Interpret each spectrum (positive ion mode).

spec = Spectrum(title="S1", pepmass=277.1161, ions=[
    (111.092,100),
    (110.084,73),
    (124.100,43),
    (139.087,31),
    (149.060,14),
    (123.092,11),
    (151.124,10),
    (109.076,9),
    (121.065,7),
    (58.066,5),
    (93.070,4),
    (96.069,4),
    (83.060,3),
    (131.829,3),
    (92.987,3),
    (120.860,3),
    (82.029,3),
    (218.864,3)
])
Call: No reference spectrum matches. No formula scored well. By mass alone: 151.124 C9H15N2+, 139.087 C7H11N2O+, 123.092 C7H11N2+, 121.065 C8H9O+, 111.092 C6H11N2+, 109.076 C6H9N2+, 58.066 C3H8N+. RT 10.4 min.

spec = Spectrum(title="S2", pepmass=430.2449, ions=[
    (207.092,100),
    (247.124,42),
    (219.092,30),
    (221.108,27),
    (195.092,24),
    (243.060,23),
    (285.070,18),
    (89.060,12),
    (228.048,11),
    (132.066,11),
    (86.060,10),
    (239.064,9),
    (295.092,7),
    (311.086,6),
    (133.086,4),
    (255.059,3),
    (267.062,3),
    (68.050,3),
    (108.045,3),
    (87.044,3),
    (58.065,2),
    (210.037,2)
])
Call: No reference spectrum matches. No formula scored well. By mass alone: 132.066 C5H10NO3+, 89.060 C4H9O2+, 86.060 C4H8NO+. RT 10.9 min.

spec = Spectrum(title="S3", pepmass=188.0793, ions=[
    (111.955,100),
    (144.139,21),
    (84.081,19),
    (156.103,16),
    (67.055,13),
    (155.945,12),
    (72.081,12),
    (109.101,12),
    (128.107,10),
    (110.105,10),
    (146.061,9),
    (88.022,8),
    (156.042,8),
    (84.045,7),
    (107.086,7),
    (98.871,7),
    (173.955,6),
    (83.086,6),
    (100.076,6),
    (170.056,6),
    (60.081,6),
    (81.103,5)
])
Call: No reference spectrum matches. No formula scored well. By mass alone: 109.101 C8H13+, 84.081 C5H10N+, 84.045 C4H6NO+, 83.086 C6H11+, 72.081 C4H10N+, 67.055 C5H7+. RT 12.5 min.

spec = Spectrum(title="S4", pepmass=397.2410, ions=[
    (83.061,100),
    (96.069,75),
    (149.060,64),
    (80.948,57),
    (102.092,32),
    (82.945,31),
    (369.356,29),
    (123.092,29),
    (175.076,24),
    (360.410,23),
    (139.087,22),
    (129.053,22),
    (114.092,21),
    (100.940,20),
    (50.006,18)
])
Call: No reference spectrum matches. No formula scored well. By mass alone: 139.087 C7H11N2O+, 123.092 C7H11N2+, 114.092 C6H12NO+, 102.092 C5H12NO+, 83.061 C4H7N2+. RT 12.6 min.

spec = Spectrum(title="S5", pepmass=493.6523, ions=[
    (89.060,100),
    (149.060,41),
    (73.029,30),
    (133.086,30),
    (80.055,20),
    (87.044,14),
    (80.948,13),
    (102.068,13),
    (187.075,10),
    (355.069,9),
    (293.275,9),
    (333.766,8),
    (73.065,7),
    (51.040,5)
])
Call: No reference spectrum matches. No formula scored well. By mass alone: 133.086 C6H13O3+, 89.060 C4H9O2+, 87.044 C4H7O2+, 73.065 C4H9O+, 73.029 C3H5O2+. RT 12.9 min.

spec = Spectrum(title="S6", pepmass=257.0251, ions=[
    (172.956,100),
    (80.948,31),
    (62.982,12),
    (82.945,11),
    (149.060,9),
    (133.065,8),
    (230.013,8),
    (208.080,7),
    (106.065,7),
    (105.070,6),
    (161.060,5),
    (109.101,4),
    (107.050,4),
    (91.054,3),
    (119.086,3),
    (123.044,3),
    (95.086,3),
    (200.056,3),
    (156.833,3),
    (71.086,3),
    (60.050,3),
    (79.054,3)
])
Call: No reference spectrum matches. No formula scored well. RT 13.3 min.

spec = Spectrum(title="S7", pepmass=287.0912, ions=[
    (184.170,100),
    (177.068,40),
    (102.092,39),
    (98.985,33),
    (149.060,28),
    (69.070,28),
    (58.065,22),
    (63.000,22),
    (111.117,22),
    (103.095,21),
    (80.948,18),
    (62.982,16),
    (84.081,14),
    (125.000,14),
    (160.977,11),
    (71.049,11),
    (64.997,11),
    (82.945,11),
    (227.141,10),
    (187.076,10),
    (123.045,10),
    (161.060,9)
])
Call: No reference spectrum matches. No formula scored well. By mass alone: 123.045 C7H7O2+, 102.092 C5H12NO+, 84.081 C5H10N+, 71.049 C4H7O+, 69.070 C5H9+, 58.065 C3H8N+. RT 13.4 min.

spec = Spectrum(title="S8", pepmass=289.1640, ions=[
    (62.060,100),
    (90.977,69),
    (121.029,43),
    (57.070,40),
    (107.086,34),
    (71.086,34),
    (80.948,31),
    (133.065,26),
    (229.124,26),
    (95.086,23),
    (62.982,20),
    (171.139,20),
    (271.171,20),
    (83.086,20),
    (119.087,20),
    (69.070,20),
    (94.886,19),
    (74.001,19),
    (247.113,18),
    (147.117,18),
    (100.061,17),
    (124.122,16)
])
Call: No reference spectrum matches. No formula scored well. By mass alone: 171.139 C10H19O2+, 147.117 C11H15+, 133.065 C9H9O+, 107.086 C8H11+, 95.086 C7H11+, 83.086 C6H11+, 71.086 C5H11+, 69.070 C5H9+, 62.060 C2H8NO+, 57.070 C4H9+. RT 14.8 min.

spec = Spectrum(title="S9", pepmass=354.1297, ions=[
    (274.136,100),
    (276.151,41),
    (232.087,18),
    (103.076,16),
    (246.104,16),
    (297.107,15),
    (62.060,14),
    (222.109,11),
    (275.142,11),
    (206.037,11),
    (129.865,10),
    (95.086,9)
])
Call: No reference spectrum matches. Tentative formulas, best first: C16H21FN3O3S+ 0.88. If right, neutral C16H20FN3O3S, [M+H]+. If C16H21FN3O3S+: main product ions: 297.107 C14H18FN2O2S+, 276.151 C15H19FN3O+, 274.136 C15H17FN3O+, 246.104 C13H13FN3O+, 232.087 C15H10N3+, 206.037 C9H5FN3O2+, 103.076 C5H11O2+, 95.086 C7H11+, 62.060 C2H8NO+. RT 14.9 min.

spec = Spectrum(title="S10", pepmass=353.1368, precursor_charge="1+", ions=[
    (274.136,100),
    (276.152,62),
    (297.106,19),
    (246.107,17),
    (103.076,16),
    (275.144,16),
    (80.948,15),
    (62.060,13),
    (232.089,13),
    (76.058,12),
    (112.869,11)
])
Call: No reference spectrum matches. No formula scored well. By mass alone: 103.076 C5H11O2+, 62.060 C2H8NO+. RT 14.9 min.

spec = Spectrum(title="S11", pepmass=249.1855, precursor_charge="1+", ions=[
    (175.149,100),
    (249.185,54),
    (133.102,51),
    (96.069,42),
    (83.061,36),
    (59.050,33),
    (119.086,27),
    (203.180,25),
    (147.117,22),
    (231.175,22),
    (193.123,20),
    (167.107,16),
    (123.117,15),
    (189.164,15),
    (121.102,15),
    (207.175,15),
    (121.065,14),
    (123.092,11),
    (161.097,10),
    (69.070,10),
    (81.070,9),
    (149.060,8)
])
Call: Likely formula C16H24O2 ([M+H]+, ion C16H25O2+). RT 15.7 min.
Annotated peaks: 59.050 = C3H7O+; 69.070 = C5H9+; 81.070 = C6H9+; 119.086 = C9H11+; 121.065 = C8H9O+; 121.102 = C9H13+; 123.117 = C9H15+; 133.102 = C10H13+; 147.117 = C11H15+; 149.060 = C9H9O2+; 161.097 = C11H13O+; 167.107 = C10H15O2+; 175.149 = C13H19+; 189.164 = C14H21+; 193.123 = C12H17O2+; 203.180 = C15H23+; 207.175 = C14H23O+; 231.175 = C16H23O+; 249.185 = precursor

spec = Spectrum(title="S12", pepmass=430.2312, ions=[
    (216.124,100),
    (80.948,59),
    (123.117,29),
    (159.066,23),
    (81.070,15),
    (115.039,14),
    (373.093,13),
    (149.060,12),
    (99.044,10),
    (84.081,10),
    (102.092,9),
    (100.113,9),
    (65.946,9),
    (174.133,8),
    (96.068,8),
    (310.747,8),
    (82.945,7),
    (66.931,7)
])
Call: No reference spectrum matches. No formula scored well. By mass alone: 159.066 C7H11O4+, 123.117 C9H15+, 115.039 C5H7O3+, 102.092 C5H12NO+, 100.113 C6H14N+, 99.044 C5H7O2+, 84.081 C5H10N+, 81.070 C6H9+. RT 15.9 min.

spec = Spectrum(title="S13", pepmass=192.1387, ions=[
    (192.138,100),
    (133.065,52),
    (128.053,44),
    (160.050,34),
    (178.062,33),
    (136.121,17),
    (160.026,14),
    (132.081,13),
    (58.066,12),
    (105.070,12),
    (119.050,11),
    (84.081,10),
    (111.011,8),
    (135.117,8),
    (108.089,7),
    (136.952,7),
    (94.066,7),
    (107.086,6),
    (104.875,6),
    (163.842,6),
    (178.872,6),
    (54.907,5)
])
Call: The ion is C12H18NO+. RT 16.5 min.

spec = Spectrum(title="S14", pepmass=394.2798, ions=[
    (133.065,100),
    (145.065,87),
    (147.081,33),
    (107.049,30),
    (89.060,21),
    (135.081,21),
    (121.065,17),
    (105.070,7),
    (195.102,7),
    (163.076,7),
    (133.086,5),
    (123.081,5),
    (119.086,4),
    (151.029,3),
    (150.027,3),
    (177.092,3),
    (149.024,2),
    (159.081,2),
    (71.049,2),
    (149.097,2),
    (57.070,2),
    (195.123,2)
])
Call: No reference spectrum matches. Tentative formulas, best first: C19H40NO7+ 0.22. By mass alone: 135.081 C9H11O+, 123.081 C8H11O+, 121.065 C8H9O+, 107.049 C7H7O+, 105.070 C8H9+, 89.060 C4H9O2+. RT 20.9 min.

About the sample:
Acquired on: Q Exactive
Preparation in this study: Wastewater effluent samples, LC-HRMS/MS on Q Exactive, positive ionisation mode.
Material: wastewater effluent
Method: positive mode LC-MS/MS Q Exactive
Dataset: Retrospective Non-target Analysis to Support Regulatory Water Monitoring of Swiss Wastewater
Tags: wastewater, wastewater effluent
